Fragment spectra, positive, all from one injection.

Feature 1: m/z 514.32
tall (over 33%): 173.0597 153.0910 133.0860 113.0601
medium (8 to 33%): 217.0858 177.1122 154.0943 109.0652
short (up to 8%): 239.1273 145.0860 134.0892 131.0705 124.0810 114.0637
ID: By mass alone: 113.0601 C6H9O2+, 109.0652 C7H9O+. Retention 391 s.

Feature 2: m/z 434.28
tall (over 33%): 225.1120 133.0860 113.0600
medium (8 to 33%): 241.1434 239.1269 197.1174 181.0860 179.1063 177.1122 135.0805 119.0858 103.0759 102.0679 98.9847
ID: By mass alone: 119.0858 C9H11+, 113.0600 C6H9O2+, 103.0759 C5H11O2+. Retention 396 s.

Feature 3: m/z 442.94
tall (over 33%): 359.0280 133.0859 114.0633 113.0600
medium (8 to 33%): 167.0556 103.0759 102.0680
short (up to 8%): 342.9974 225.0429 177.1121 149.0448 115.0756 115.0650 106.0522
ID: By mass alone: 113.0600 C6H9O2+, 103.0759 C5H11O2+. Retention 399 s.

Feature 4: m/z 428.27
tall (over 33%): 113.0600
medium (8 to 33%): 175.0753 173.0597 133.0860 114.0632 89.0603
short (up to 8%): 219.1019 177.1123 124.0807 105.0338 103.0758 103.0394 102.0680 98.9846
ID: By mass alone: 113.0600 C6H9O2+, 103.0758 C5H11O2+, 103.0394 C4H7O3+, 89.0603 C4H9O2+. Retention 394 s.

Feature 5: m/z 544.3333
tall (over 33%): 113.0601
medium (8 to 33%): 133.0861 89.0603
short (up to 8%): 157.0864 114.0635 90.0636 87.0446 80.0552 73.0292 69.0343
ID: By mass alone: 113.0601 C6H9O2+, 89.0603 C4H9O2+. Retention 390 s.

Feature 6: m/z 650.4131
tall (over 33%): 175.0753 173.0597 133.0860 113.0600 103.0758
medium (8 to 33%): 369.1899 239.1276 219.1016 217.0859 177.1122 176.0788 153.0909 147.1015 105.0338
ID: By mass alone: 113.0600 C6H9O2+, 103.0758 C5H11O2+. Retention 396 s.

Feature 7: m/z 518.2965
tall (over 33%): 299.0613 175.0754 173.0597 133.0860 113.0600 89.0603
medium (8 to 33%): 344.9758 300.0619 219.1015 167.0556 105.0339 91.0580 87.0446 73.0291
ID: By mass alone: 113.0600 C6H9O2+, 89.0603 C4H9O2+, 87.0446 C4H7O2+, 73.0291 C3H5O2+. Retention 402 s.

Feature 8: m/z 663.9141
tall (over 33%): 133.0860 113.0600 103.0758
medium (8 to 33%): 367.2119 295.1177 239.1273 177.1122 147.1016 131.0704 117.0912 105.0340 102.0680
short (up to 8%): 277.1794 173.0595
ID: By mass alone: 117.0912 C6H13O2+, 113.0600 C6H9O2+, 103.0758 C5H11O2+. Retention 400 s.

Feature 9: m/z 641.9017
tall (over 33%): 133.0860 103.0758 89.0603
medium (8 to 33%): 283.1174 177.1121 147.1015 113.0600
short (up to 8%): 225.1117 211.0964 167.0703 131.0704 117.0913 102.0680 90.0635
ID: By mass alone: 117.0913 C6H13O2+, 113.0600 C6H9O2+, 103.0758 C5H11O2+, 89.0603 C4H9O2+. Retention 394 s.

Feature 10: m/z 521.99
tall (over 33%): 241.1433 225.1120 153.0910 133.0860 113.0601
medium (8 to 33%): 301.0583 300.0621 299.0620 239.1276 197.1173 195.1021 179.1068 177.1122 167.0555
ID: By mass alone: 113.0601 C6H9O2+. Retention 391 s.

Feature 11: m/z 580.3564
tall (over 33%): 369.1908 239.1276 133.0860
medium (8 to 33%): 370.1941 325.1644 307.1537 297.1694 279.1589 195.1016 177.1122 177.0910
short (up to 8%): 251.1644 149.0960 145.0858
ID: Unassigned. Retention 402 s.

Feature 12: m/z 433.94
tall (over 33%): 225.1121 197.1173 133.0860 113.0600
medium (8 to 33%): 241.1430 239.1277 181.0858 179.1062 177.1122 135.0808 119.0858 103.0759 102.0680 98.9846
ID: By mass alone: 135.0808 C9H11O+, 119.0858 C9H11+, 113.0600 C6H9O2+, 103.0759 C5H11O2+. Retention 396 s.

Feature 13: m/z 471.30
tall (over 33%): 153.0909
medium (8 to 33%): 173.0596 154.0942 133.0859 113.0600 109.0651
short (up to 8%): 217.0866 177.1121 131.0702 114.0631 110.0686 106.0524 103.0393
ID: By mass alone: 113.0600 C6H9O2+, 109.0651 C7H9O+. Retention 389 s.

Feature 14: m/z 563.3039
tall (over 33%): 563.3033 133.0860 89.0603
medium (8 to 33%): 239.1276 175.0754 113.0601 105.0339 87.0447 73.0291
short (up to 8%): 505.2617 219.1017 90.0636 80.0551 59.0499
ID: By mass alone: 113.0601 C6H9O2+, 89.0603 C4H9O2+, 87.0447 C4H7O2+, 73.0291 C3H5O2+. Retention 392 s.

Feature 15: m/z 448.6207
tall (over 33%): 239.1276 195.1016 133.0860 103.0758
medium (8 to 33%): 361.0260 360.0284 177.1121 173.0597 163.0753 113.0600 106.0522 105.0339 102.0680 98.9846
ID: By mass alone: 113.0600 C6H9O2+, 103.0758 C5H11O2+. Retention 399 s.

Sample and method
Source: Theonella swinhoei
Acquired on: Q Exactive
Preparation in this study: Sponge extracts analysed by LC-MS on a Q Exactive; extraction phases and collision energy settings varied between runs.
Dataset: Theonella swinhoei (white chemotype)
